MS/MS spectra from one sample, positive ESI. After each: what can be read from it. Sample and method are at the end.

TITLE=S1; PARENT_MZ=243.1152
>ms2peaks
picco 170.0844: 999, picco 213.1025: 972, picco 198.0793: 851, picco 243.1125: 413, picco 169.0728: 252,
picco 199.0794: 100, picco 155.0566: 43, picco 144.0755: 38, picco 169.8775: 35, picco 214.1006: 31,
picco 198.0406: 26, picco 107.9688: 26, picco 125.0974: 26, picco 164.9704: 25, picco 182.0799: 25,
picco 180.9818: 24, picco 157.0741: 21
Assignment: Losses from the precursor: CH2O to 213.1025. Ion C14H15N2O2+, likely [M+H]+ of C14H14N2O2; structure open. Estimated probability 0.75. Elutes at 2.0 min.
Candidates for C14H14N2O2 [M+H]+, with the chance of each: 2-[(1-methyl-9H-pyrido[3,4-b]indol-7-yl)oxy]ethanol, Cc1nccc2c1[nH]c1cc(OCCO)ccc12 29%; 6-methoxy harmine, COc1cc2[nH]c3c(C)nccc3c2cc1OC 5%; not listed 66%

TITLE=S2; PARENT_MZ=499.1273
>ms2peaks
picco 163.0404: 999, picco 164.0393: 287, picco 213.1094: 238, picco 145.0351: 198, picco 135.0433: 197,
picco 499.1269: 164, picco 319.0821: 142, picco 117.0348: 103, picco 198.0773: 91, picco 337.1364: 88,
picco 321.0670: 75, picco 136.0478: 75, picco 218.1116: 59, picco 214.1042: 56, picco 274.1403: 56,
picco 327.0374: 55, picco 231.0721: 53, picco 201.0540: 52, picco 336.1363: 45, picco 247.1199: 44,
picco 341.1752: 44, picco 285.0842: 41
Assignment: Best ion formula, uncertain: C25H23O11+. Estimated probability 0.71. Elutes at 2.3 min.

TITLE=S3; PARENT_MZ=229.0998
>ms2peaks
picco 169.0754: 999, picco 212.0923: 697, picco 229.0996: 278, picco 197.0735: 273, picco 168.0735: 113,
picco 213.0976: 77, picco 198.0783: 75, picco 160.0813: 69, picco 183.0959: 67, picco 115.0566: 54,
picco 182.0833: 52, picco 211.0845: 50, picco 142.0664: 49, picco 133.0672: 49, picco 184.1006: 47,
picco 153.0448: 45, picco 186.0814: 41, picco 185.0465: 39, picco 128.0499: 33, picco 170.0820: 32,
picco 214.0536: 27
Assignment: Losses from the precursor: CH4O to 197.0735. [M+H]+ of C13H12N2O2; a weak lead is Aspernigrin A, NC(=O)c1c[nH]c(Cc2ccccc2)cc1=O or something close to it. A better scan would help confirm this. Estimated probability 0.58. Elutes at 2.3 min.
Candidates for C13H12N2O2 [M+H]+, with the chance of each: Aspernigrin A, NC(=O)c1c[nH]c(Cc2ccccc2)cc1=O 23%; not listed 77%

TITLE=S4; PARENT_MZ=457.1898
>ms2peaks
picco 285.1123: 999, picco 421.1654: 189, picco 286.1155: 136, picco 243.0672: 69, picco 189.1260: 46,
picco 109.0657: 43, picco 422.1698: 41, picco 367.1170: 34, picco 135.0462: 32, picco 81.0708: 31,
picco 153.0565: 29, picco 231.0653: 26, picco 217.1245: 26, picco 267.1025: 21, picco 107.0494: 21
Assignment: Losses from the precursor: 2 H2O to 421.1654. Best ion formula, uncertain: C25H29O8+. A better scan would help confirm this. Estimated probability 0.56. Elutes at 3.2 min.

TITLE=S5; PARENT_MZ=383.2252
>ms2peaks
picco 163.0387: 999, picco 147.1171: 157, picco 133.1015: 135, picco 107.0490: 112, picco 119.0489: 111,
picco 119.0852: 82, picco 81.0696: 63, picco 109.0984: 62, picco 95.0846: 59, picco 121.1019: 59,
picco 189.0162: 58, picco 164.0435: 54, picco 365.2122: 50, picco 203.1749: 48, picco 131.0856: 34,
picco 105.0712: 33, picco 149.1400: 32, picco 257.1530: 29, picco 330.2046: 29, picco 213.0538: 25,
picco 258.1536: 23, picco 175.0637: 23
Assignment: [M+H]+ of C24H30O4; a weak lead is C=C1CCC2C(C)(C)C(O)CCC2(C)C1COc1ccc2ccc(=O)oc2c1 or something close to it. Likely class: Coumarins and derivatives. Estimated probability 0.69. Elutes at 3.3 min.
Candidates for C24H30O4 [M+H]+, with the chance of each: C=C1CCC2C(C)(C)C(O)CCC2(C)C1COc1ccc2ccc(=O)oc2c1 14%; Farnesiferol B, C=C1CCC(O)C(C)(C)C1CCC(C)=CCOc1ccc2ccc(=O)oc2c1 14%; C=C1CC(C)(C)C2CC(O)CCC2(C)C1COc1ccc2ccc(=O)oc2c1 7%; CC1=CC2C(C)(C)CC(O)CC2(C)CC1COc1ccc2ccc(=O)oc2c1 4%; CC1=CCC2C(CCC(O)C2(C)C)C1(C)COc1ccc2ccc(=O)oc2c1 4%; not listed 57%

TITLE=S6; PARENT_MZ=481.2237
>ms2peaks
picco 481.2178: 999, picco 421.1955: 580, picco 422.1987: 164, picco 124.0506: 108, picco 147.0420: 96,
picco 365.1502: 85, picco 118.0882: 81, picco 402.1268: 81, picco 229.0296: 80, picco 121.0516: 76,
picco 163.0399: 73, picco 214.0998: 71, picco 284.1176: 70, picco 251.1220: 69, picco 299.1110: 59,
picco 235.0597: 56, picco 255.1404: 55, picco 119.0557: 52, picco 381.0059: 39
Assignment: Best ion formula, uncertain: C28H33O7+. Another ion of the same compound would help confirm this. Elutes at 3.3 min.

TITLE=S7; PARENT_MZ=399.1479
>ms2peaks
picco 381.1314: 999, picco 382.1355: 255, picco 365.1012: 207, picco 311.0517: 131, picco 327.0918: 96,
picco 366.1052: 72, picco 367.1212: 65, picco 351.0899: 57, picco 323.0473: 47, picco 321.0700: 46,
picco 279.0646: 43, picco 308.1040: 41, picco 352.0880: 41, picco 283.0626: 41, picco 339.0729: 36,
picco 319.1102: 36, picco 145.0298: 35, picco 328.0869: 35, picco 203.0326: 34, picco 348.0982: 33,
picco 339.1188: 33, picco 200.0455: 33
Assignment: Best ion formula, uncertain: C22H23O7+. A better scan would help confirm this. Estimated probability 0.83. Elutes at 3.4 min.
Candidates for C22H24O8 [M+H-H2O]+, with the chance of each: CC=C(C)C(=O)OC(COc1c2occc2c(OC)c2ccc(=O)oc12)C(C)(C)O 30%; not listed 70%

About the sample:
Mass spectrometer: Maxis II HD Bruker q-TOF
Preparation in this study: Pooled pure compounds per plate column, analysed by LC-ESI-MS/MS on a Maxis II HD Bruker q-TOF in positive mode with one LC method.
This injection: run type: standard
Data set: NIH NGC Natural Products 2406 Standards analyzed by untargeted LC-MS/MS in positive ionization mode - part 1
Accession: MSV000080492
